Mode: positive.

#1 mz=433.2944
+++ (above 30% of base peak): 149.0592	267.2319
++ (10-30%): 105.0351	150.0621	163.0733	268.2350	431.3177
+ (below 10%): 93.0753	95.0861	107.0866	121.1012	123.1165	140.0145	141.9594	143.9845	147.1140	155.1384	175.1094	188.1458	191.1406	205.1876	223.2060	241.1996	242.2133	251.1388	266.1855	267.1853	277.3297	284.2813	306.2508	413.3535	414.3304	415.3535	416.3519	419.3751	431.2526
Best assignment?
Fragments with one fitting formula: 123.1165 C9H15+, 121.1012 C9H13+, 95.0861 C7H11+. No confident formula. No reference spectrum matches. Observed at 8.2 min.

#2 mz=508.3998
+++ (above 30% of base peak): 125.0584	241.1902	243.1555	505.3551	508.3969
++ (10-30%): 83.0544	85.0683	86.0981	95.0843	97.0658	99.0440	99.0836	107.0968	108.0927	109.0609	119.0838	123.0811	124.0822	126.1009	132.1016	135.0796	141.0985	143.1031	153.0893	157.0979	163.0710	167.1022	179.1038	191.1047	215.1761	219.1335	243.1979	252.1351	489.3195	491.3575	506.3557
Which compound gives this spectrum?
Tentative composition C30H54NO5+. A better scan would help confirm this. Some main peaks are unassigned, so the spectrum may be mixed. Observed at 8.3 min.

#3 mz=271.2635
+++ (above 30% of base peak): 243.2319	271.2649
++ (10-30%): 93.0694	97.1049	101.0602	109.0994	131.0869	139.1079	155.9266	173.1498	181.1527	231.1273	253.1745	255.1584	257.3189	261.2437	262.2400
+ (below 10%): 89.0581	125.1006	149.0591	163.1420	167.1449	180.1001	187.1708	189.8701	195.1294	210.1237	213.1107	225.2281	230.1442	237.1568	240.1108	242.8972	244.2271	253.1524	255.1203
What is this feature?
Likely formula C17H34O2 ([M+H]+, ion C17H35O2+). Observed at 8.6 min.

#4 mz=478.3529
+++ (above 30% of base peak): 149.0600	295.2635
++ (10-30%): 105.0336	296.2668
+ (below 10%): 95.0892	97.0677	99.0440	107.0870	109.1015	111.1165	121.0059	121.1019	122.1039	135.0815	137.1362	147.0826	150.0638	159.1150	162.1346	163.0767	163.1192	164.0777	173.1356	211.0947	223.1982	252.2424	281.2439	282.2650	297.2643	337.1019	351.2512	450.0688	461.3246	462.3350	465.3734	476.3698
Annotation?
Tentative composition C28H48NO5+. Observed at 8.7 min.
Annotated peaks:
m/z 105.0336 C7H5O+
m/z 111.1165 C8H15+
m/z 121.1019 C9H13+
m/z 149.0600 C9H9O2+
m/z 295.2635 C19H35O2+ (C9H13NO3 lost)
m/z 461.3246 C28H45O5+ (NH3 lost)

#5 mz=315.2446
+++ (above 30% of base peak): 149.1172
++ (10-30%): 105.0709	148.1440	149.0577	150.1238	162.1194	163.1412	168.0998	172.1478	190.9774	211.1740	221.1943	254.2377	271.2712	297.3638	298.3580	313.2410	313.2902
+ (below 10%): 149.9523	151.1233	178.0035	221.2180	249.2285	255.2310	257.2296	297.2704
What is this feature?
Fragments with one fitting formula: 151.1233 C9H15N2+. No confident formula. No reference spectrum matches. Observed at 9.6 min.

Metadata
Organism: Homo sapiens
Instrument: maXis
Preparation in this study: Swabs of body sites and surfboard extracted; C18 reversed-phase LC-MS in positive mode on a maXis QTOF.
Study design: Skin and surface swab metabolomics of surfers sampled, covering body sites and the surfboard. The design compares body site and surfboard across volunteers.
Sample: method: C18 reversed phase, positive mode, maXis; material: skin swab: Ear
Project: Surferbiome Ireland
MassIVE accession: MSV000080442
